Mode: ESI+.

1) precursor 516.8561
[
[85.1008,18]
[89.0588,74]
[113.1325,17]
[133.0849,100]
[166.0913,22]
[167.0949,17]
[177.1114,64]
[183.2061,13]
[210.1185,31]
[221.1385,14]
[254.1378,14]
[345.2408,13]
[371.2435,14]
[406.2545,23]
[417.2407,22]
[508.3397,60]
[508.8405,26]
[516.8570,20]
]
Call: Small ions: 113.1325 C8H17+, 89.0588 C4H9O2+, 85.1008 C6H13+. Commonly read as 89.0588 (polyethylene glycol unit), though other structures fit. It comes off at 6.7 min.

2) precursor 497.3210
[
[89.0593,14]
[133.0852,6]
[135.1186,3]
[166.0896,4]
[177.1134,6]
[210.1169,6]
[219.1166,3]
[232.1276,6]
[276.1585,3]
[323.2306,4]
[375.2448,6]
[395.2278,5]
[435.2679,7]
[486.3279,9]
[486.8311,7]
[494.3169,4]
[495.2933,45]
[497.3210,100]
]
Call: Small ions: 133.0852 C6H13O3+, 89.0593 C4H9O2+. Commonly read as 89.0593 (polyethylene glycol unit), though other structures fit. It comes off at 6.8 min.

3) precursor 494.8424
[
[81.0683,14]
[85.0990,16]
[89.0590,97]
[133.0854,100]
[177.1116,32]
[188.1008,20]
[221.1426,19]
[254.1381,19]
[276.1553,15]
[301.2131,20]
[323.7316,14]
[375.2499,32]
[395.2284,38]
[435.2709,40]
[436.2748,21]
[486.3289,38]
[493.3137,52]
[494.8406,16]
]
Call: Small ions: 133.0854 C6H13O3+, 89.0590 C4H9O2+. Commonly read as 133.0854 (polyethylene glycol unit), 89.0590 (polyethylene glycol unit), though other structures fit. It comes off at 6.8 min.

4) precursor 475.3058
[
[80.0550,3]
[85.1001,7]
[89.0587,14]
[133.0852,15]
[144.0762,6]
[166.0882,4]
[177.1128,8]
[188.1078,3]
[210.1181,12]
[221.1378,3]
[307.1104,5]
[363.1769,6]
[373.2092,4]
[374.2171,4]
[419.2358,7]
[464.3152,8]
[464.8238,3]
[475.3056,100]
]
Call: Best ion formula, uncertain: C28H43O6+. This scan alone may not settle the call. It comes off at 6.8 min.

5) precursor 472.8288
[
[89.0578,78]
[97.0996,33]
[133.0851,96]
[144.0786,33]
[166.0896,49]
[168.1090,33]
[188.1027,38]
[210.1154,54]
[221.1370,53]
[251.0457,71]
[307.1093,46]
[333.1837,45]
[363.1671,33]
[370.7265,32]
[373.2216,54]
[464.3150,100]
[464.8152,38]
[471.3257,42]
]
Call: Small ions: 133.0851 C6H13O3+. Commonly read as 133.0851 (polyethylene glycol unit), though other structures fit. It comes off at 6.8 min.

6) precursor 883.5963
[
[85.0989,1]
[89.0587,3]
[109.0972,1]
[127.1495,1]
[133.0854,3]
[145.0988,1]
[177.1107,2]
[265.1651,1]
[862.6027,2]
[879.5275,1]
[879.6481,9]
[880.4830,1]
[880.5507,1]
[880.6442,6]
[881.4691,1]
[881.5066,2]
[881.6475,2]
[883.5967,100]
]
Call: Best ion formula, uncertain: C43H88NaO16+. This ion alone may not settle the call. It comes off at 6.8 min.

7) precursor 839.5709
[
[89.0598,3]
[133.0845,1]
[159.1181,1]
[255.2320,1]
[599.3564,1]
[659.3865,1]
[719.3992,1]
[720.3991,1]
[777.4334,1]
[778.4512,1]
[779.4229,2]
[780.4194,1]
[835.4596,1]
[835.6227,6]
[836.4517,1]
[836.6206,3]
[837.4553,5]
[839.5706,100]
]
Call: Best ion formula, uncertain: C41H84NaO15+. This ion alone may not settle the call. It comes off at 6.8 min.

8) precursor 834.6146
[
[85.1009,4] [C6H13+]
[87.0441,7] [C4H7O2+]
[89.0588,26] [C4H9O2+]
[99.1150,3]
[117.0891,4]
[127.1454,4]
[133.0855,37] [C6H13O3+]
[161.1282,3]
[175.0945,3]
[177.1108,10] [C8H17O4+]
[183.2096,4] [C13H27+]
[223.1513,3]
[537.3568,3]
[539.3331,3]
[777.4400,3]
[817.5916,7]
[818.5916,4]
[834.6147,100] [C41H88NO15+ (precursor)]
]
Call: C41H88NO15+; most likely C41H84O15 as [M+NH4]+. No structure assigned. This scan alone may not settle the call. Confidence 0.70. It comes off at 6.8 min.
Candidates for C41H84O15 [M+NH4]+, with the chance of each: CCCCCCCCCCCCCOCCOCCOCCOCCOCCOCCOCCOCCOCCOCCOCCOCCOCCOCCO: 30%; other: 70%

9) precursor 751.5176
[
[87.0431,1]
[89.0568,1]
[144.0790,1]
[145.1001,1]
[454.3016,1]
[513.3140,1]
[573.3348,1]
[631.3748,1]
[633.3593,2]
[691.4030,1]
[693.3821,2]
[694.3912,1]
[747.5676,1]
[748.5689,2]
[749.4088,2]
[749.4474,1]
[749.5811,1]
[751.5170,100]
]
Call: Best ion formula, uncertain: C37H76NaO13+. This ion alone may not settle the call. It comes off at 6.8 min.

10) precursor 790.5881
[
[85.1014,4] [C6H13+]
[89.0593,22] [C4H9O2+]
[99.1171,5] [C7H15+]
[113.1312,2] [C8H17+]
[131.0667,2]
[133.0864,12] [C6H13O3+]
[135.0982,2]
[177.1122,17] [C8H17O4+]
[183.2086,4]
[221.1427,2]
[228.2415,2]
[271.2596,2]
[547.3136,2]
[773.5618,7] [C39H81O14+ (loss of NH3)]
[774.5615,5]
[775.5539,2]
[787.4687,3]
[790.5879,100] [C39H84NO14+ (precursor)]
]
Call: C39H84NO14+; most likely C39H80O14 as [M+NH4]+. No structure assigned. This scan alone may not settle the call. Confidence 0.88. It comes off at 6.8 min.
Candidates for C39H80O14 [M+NH4]+, with the chance of each: CCCCCCCCCCCCCOCCOCCOCCOCCOCCOCCOCCOCCOCCOCCOCCOCCOCCO: 28%; other: 72%

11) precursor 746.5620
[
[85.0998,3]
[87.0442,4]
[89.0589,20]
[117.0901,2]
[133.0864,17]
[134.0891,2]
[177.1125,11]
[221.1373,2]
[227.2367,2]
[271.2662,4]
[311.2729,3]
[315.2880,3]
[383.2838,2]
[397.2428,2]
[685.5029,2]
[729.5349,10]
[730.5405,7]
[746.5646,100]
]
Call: Small ions: 117.0901 C6H13O2+, 89.0589 C4H9O2+, 87.0442 C4H7O2+. Commonly read as 89.0589 (polyethylene glycol unit), though other structures fit. It comes off at 6.8 min.

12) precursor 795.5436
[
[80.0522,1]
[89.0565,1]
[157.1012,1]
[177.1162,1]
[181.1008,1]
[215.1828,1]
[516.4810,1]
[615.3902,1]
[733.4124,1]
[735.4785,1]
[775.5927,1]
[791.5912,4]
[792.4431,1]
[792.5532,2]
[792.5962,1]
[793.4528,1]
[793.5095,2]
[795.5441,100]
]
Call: Best ion formula, uncertain: C39H80NaO14+. This ion alone may not settle the call. It comes off at 6.8 min.

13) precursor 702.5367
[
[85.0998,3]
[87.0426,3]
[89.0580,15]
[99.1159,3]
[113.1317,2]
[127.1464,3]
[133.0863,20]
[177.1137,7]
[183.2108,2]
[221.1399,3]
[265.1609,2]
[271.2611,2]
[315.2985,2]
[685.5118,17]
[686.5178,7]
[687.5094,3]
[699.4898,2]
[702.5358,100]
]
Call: Best ion formula, uncertain: C35H76NO12+. This scan alone may not settle the call. It comes off at 6.8 min.

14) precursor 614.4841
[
[85.1007,4] [C6H13+]
[89.0587,25] [C4H9O2+]
[113.1335,2]
[133.0855,20] [C6H13O3+]
[134.0909,3]
[177.1114,7] [C8H17O4+]
[183.2100,2] [C13H27+]
[221.1374,3] [C10H21O5+]
[227.2356,2] [C15H31O+]
[255.2318,3] [C16H31O2+]
[271.2637,3]
[283.1708,3]
[315.2916,3] [C22H37N+•]
[415.2590,4]
[597.4579,28]
[598.4636,9]
[612.4399,2]
[614.4847,100] [C31H68NO10+ (precursor)]
]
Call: The ion is C31H68NO10+. Class: Organooxygen compounds. Confidence 0.98. It comes off at 6.9 min.

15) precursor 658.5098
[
[87.0432,2] [C4H7O2+]
[89.0595,18] [C4H9O2+]
[99.1168,4] [C7H15+]
[117.0895,4]
[133.0852,19] [C6H13O3+]
[141.1657,2]
[166.0937,2]
[177.1106,8] [C8H17O4+]
[183.2112,3]
[221.1390,3]
[227.2393,2]
[265.1693,2]
[271.2625,3] [C17H35O2+]
[315.2857,3]
[459.2833,3]
[641.4840,17]
[642.4885,6]
[658.5106,100] [C33H72NO11+ (precursor)]
]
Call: Tentatively C13-Alcohol-10-ethoxylate, CCCCCCCCCCCCCOCCOCCOCCOCCOCCOCCOCCOCCOCCOCCO or a related isomer (C33H68O11, [M+NH4]+). Class: Organooxygen compounds. Confidence 0.52. It comes off at 6.9 min.
Candidates for C33H68O11 [M+NH4]+, with the chance of each: C13-Alcohol-10-ethoxylate, CCCCCCCCCCCCCOCCOCCOCCOCCOCCOCCOCCOCCOCCOCCO: 40%; CC(C)CCCCCCCCCCOCCOCCOCCOCCOCCOCCOCCOCCOCCOCCO: 7%; other: 53%

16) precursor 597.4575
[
[89.0581,35]
[99.1163,5] [C7H15+]
[133.0854,46] [C6H13O3+]
[177.1119,31] [C8H17O4+]
[183.2084,6]
[221.1358,7]
[227.2332,5]
[255.2312,100] [C16H31O2+]
[256.2372,16]
[271.2635,14]
[272.2700,6]
[315.2870,9] [C19H39O3+]
[415.2542,16]
[416.2563,5]
[553.4364,6]
[581.4343,23]
[582.4347,4]
[597.4569,51] [C31H65O10+ (precursor)]
]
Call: Best ion formula, uncertain: C31H65O10+. This scan alone may not settle the call. Confidence 0.78. It comes off at 6.9 min.
Candidates for C31H64O10 [M+H]+, with the chance of each: CCCCCCCCCCCCCOCCOCCOCCOCCOCCOCCOCCOCCOCCO: 10%; COCCCCCCC(OC)C(CCCCCCCCOCCOCCOCCOCCOCCOCCO)OC: 4%; other: 86%

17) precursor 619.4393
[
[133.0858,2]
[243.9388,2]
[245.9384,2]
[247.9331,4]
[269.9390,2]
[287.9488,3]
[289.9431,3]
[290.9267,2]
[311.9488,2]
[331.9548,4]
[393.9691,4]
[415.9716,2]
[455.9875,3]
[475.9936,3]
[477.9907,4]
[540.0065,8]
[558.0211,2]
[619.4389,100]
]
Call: Best ion formula, uncertain: C31H64NaO10+. This ion alone may not settle the call. It comes off at 6.9 min.

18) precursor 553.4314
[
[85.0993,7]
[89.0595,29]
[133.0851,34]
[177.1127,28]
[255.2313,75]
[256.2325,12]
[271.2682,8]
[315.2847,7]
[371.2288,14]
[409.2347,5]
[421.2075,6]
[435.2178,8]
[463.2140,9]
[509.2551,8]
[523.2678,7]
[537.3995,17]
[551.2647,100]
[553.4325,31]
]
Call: The ion is C29H61O9+. This scan alone may not settle the call. It comes off at 6.9 min.

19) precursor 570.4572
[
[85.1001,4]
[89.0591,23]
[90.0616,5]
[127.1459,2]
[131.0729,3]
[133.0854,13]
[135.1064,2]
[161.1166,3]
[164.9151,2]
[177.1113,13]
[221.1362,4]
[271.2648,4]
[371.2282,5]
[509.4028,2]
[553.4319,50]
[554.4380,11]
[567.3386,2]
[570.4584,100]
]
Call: Best ion formula, uncertain: C29H64NO9+. This scan alone may not settle the call. It comes off at 6.9 min.

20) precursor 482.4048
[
[89.0590,31]
[111.1153,3]
[119.0832,2]
[133.0857,17]
[134.0887,3]
[177.1114,10]
[183.2102,2]
[221.1373,3]
[227.2388,4]
[271.2630,11]
[283.1738,24] [C12H27O7+ (loss of C13H29N)]
[284.1734,3]
[315.2903,3]
[421.3580,4]
[465.3775,100] [C25H53O7+ (loss of NH3)]
[466.3810,28]
[467.3870,5]
[482.4022,31] [C25H56NO7+ (precursor)]
]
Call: C25H56NO7+; most likely C25H52O7 as [M+NH4]+. No structure assigned. Class: Organooxygen compounds. Confidence 0.89. It comes off at 6.9 min.
Candidates for C25H52O7 [M+NH4]+, with the chance of each: CCCCCCCCCCCCCOCCOCCOCCOCCOCCOCCO: 33%; CC(C)CCCCCCCCCCOCCOCCOCCOCCOCCOCCO: 15%; other: 52%

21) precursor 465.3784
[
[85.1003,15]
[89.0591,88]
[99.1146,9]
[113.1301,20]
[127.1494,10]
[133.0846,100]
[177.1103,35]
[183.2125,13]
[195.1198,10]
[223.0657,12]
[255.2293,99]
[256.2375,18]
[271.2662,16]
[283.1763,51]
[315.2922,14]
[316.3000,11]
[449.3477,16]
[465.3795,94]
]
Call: The ion is C25H53O7+. This scan alone may not settle the call. It comes off at 7.0 min.

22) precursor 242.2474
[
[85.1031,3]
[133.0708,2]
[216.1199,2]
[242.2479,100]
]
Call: The ion is C15H32NO+. This scan alone may not settle the call. It comes off at 7.0 min.

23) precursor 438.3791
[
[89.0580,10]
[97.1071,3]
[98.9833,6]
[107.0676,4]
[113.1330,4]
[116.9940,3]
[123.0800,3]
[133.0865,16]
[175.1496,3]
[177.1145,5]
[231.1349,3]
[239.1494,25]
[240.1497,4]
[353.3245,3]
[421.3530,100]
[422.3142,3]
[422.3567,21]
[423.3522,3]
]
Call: Best ion formula, uncertain: C23H52NO6+. This ion alone may not settle the call. It comes off at 7.0 min.

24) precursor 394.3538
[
[83.0842,7]
[89.0592,18]
[107.0705,6] [C4H11O3+]
[111.1176,6]
[133.0874,8]
[155.0781,5]
[157.1043,4]
[174.1088,5]
[177.1122,11]
[195.1236,29]
[215.1755,4]
[271.2609,5]
[319.2948,3]
[333.2686,3]
[333.2942,5]
[350.3327,3]
[377.3256,100] [C21H45O5+ (loss of NH3)]
[378.3313,19]
]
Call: Tentatively 2-[2-[2-(2-tridecoxyethoxy)ethoxy]ethoxy]ethanol, CCCCCCCCCCCCCOCCOCCOCCOCCO or a related isomer (C21H44O5, [M+NH4]+). Class: Organooxygen compounds. This scan alone may not settle the call. Confidence 0.54. It comes off at 7.0 min.
Candidates for C21H44O5 [M+NH4]+, with the chance of each: 2-[2-[2-(2-tridecoxyethoxy)ethoxy]ethoxy]ethanol, CCCCCCCCCCCCCOCCOCCOCCOCCO: 54%; other: 46%

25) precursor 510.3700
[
[123.1157,4] [C9H15+]
[133.1029,3]
[135.1159,4] [C10H15+]
[137.1328,3]
[142.0257,100] [C2H9NO4P+]
[143.0290,4]
[147.1180,4]
[149.1292,2]
[161.1319,7] [C12H17+]
[175.1475,4]
[215.1797,4]
[219.2120,2]
[243.2151,4]
[257.2270,3]
[287.2770,2]
[369.3519,49]
[370.3553,15]
[507.2873,3]
]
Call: Likely CC(C)CCCC(C)C1CCC2C3CC=C4CC(OP(=O)(O)OCCN)CCC4(C)C3CCC12C or a close isomer (C29H52NO4P, [M+H]+). Class: Steroids and steroid derivatives. Confidence 0.76. It comes off at 7.0 min.
Candidates for C29H52NO4P [M+H]+, with the chance of each: CC(C)CCCC(C)C1CCC2C3CC=C4CC(OP(=O)(O)OCCN)CCC4(C)C3CCC12C: 35%; other: 65%

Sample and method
Organism or sample type: Homo sapiens
Instrument: maXis impact HD
Preparation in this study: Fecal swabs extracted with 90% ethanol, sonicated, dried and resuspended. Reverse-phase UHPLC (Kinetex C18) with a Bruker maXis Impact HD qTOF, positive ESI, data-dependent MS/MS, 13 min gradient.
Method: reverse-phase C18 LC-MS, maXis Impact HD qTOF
Material: stool (fecal swab)
Extract: 90% ethanol-water
Dataset: American Gut Phase 1 - Metabolomics
Tags: human, stool, fecal, metabolome
